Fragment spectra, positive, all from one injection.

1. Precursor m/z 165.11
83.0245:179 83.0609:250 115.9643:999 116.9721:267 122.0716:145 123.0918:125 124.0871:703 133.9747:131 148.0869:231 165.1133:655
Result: Low-mass fragments fit 83.0609 C4H7N2+. It comes off at 9.7 min.

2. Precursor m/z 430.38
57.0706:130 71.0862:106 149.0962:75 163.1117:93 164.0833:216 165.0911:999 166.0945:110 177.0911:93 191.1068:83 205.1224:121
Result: Low-mass fragments fit 163.1117 C11H15O+, 149.0962 C10H13O+, 71.0862 C5H11+. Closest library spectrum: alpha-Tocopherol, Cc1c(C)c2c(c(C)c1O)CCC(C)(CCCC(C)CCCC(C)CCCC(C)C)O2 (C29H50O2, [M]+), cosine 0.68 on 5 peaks; too weak to name it. It comes off at 9.7 min.

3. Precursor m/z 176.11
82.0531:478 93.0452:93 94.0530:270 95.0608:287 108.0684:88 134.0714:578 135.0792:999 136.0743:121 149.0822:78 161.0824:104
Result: Unknown. It comes off at 9.7 min.

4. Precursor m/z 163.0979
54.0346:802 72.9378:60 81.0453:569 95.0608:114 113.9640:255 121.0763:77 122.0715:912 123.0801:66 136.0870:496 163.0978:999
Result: Low-mass fragments fit 136.0870 C7H10N3+, 122.0715 C6H8N3+, 121.0763 C7H9N2+, 95.0608 C5H7N2+, 81.0453 C4H5N2+. It comes off at 9.7 min.

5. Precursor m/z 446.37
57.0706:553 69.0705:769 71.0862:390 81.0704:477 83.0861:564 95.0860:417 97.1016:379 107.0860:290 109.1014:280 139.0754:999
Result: Low-mass fragments fit 109.1014 C8H13+, 107.0860 C8H11+, 97.1016 C7H13+, 95.0860 C7H11+, 83.0861 C6H11+, 81.0704 C6H9+, 71.0862 C5H11+, 69.0705 C5H9+. It comes off at 9.7 min.

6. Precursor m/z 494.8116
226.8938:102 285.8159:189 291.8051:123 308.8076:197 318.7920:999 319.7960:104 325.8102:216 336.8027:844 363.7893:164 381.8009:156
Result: Likely inorganic or metal-containing ion. It comes off at 9.7 min.

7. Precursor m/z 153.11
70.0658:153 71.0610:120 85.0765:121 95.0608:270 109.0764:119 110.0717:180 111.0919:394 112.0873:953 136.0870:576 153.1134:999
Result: Low-mass fragments fit 85.0765 C4H9N2+, 71.0610 C3H7N2+, 70.0658 C4H8N+. It comes off at 9.7 min.

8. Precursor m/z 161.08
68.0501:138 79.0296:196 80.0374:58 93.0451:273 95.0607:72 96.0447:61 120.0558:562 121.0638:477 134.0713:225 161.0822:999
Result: Low-mass fragments fit 96.0447 C5H6NO+, 95.0607 C5H7N2+, 93.0451 C5H5N2+, 79.0296 C4H3N2+, 68.0501 C4H6N+. It comes off at 9.7 min.

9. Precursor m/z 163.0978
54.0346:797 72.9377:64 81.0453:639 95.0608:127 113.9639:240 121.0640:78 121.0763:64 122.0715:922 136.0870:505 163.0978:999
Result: Low-mass fragments fit 136.0870 C7H10N3+, 122.0715 C6H8N3+, 121.0763 C7H9N2+, 95.0608 C5H7N2+, 81.0453 C4H5N2+. It comes off at 9.7 min.

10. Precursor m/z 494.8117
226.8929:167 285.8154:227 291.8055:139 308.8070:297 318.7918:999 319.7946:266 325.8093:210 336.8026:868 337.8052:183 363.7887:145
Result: Likely inorganic or metal-containing ion. It comes off at 9.7 min.

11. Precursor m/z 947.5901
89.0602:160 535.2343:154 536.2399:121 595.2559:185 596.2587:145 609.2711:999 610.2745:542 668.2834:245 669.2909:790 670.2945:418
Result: Low-mass fragments fit 89.0602 C4H9O2+. It comes off at 9.7 min.

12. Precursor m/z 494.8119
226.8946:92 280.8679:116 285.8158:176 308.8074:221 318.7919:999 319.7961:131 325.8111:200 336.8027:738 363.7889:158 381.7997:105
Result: Likely inorganic or metal-containing ion. It comes off at 9.7 min.

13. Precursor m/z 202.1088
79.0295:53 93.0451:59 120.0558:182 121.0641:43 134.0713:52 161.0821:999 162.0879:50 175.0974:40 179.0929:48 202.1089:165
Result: Low-mass fragments fit 161.0821 C8H9N4+, 134.0713 C7H8N3+, 120.0558 C6H6N3+, 93.0451 C5H5N2+, 79.0295 C4H3N2+. It comes off at 9.7 min.

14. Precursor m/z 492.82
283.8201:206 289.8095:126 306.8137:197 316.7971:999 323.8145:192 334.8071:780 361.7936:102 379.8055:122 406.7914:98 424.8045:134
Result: Likely inorganic or metal-containing ion. It comes off at 9.7 min.

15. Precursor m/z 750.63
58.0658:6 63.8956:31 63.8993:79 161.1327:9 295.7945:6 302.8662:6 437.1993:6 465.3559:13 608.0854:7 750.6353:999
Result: Low-mass fragments fit 161.1327 C12H17+, 58.0658 C3H8N+. It comes off at 9.7 min.

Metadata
Species: Euphorbiaceae
Acquired on: Q-Exactive Plus
Preparation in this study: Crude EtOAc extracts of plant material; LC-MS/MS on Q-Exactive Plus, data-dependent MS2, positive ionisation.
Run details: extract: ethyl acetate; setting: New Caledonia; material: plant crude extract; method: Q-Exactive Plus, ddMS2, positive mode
Project: New Caledonian Euphorbiaceae part2
